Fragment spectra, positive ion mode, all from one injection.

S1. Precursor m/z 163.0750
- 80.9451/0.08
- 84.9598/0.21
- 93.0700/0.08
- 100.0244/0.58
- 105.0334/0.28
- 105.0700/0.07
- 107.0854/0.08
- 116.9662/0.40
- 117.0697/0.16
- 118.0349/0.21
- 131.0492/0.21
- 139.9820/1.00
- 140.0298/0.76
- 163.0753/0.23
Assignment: Precursor loses CH4O to 131.0492, CH2O2 to 117.0697. Peaks explained: 131.0492 C9H7O+, 117.0697 C9H9+, 105.0334 C7H5O+. Tentative composition C10H11O2+. Some main peaks are unassigned, so the spectrum may be mixed. tR 4.5 min.

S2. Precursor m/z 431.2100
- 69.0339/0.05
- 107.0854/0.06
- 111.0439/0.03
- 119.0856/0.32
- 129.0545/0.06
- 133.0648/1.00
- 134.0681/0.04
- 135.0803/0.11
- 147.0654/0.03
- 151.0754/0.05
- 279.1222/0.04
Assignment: Main product ions: 135.0803 C9H11O+, 133.0648 C9H9O+, 129.0545 C6H9O3+, 119.0856 C9H11+. Likely formula C24H30O7 ([M+H]+, ion C24H31O7+). tR 4.8 min.

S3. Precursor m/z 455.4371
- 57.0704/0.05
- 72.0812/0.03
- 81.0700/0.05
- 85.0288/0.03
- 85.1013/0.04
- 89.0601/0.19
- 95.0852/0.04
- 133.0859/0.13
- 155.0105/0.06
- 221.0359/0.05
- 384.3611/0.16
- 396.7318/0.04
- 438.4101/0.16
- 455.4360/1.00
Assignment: Precursor loses NH3 to 438.4101. By mass alone: 95.0852 C7H11+, 89.0601 C4H9O2+, 85.1013 C6H13+, 85.0288 C4H5O2+, 81.0700 C6H9+, 72.0812 C4H10N+, 57.0704 C4H9+. Often a marker: 89.0601 (polyethylene glycol unit); isomers are possible. tR 5.2 min.

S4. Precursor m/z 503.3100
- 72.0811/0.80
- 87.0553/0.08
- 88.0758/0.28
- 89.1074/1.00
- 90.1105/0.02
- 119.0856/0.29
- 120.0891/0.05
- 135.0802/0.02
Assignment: Tentative composition C24H49NaO7P+. This ion alone may not settle the call. Some main peaks are unassigned, so the spectrum may be mixed. tR 4.8 min.

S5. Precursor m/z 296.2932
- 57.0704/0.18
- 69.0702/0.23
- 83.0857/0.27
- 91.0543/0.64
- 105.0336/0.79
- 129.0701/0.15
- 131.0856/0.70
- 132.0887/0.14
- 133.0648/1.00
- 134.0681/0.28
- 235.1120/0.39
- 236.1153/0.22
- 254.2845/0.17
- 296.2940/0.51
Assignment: Tentative composition C19H38NO+. This scan alone may not settle the call. tR 5.3 min.

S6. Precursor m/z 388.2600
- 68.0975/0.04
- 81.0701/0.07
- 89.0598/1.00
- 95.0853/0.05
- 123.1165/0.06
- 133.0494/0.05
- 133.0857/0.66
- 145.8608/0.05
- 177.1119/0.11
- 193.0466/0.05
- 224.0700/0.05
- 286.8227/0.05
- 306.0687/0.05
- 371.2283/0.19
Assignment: By mass alone: 123.1165 C9H15+, 89.0598 C4H9O2+, 81.0701 C6H9+. Often a marker: 89.0598 (polyethylene glycol unit); isomers are possible. Ranked ion formulas (unconfirmed): C20H39NO4P+ (score 0.17, explains 65%). tR 4.0 min.

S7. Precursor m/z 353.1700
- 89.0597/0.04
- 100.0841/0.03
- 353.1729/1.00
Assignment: Tentative composition C20H26NaO4+. This scan alone may not settle the call. tR 4.5 min.

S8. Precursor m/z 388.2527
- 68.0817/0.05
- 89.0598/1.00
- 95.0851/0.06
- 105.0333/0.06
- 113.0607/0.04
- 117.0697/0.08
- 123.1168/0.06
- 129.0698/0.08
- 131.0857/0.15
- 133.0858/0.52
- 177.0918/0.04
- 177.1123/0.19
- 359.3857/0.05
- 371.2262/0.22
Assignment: Precursor loses NH3 to 371.2262. Fragment formulas: 371.2262 C16H35O9+, 177.1123 C8H17O4+, 133.0858 C6H13O3+, 131.0857 C10H11+, 129.0698 C10H9+, 89.0598 C4H9O2+. Likely Octaethylene glycol, OCCOCCOCCOCCOCCOCCOCCOCCO or a close isomer (C16H34O9, [M+NH4]+). tR 4.5 min.
Ranked candidates for C16H34O9 [M+NH4]+: Octaethylene glycol, OCCOCCOCCOCCOCCOCCOCCOCCO: 44% | something else: 56%

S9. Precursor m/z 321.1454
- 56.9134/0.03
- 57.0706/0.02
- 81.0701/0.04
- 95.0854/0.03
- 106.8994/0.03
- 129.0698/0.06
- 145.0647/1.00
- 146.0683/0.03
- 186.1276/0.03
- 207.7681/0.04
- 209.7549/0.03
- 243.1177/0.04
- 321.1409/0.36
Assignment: By mass alone: 129.0698 C10H9+. Ranked ion formulas (unconfirmed): C16H21N2O5+ (score 0.26, explains 70%). tR 4.7 min.

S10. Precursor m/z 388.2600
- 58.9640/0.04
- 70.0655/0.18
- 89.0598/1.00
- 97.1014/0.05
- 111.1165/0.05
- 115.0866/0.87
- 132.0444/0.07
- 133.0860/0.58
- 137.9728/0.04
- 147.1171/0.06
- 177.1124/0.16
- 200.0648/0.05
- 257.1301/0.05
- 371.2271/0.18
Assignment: By mass alone: 147.1171 C11H15+, 115.0866 C5H11N2O+, 89.0598 C4H9O2+, 70.0655 C4H8N+. Often a marker: 89.0598 (polyethylene glycol unit), 70.0655 (proline immonium); isomers are possible. tR 4.8 min.

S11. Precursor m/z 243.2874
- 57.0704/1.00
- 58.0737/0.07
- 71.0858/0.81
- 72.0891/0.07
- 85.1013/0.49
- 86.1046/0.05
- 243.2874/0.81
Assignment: Composition C16H36N+; not identified further. Class: Organonitrogen compounds. The selected precursor is its M+1 isotope peak. tR 5.1 min.

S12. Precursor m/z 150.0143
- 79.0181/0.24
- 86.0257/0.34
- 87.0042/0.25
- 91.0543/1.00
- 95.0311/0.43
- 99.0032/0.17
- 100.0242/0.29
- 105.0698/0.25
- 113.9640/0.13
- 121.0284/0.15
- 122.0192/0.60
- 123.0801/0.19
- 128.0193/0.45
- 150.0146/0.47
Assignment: Precursor loses CO to 122.0192. By mass alone: 79.0181 C5H3O+. tR 4.6 min.

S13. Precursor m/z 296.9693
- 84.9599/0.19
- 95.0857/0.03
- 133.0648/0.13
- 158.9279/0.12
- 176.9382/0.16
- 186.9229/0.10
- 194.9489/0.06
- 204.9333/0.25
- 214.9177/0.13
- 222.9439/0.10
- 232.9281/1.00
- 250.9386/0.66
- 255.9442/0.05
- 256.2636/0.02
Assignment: Reads as inorganic or metal-containing ion. tR 4.1 min.

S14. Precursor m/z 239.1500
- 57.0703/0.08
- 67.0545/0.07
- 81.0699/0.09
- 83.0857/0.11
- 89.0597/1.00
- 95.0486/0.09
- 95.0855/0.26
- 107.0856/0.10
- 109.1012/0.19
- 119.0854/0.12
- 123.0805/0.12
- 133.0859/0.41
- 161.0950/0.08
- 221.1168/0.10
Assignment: [M+H]+ of C10H22O6; best candidate, uncertain: pentaethylene glycol, OCCOCCOCCOCCOCCO. This scan alone may not settle the call. tR 4.0 min.
Ranked candidates for C10H22O6 [M+H]+: pentaethylene glycol, OCCOCCOCCOCCOCCO: 69% | something else: 31%

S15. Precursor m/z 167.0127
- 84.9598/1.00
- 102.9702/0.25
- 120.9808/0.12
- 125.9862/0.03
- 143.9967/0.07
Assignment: Likely calcium adduct ion: CaC5H7N2O2+. tR 4.4 min.

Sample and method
Instrument: Q Exactive
Study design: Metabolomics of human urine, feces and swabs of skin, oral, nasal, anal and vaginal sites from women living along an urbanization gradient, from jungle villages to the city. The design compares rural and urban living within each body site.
Method: C18 positive ESI, Q Exactive
Run type: blank
Project: Amerindians UrbanizationGradient
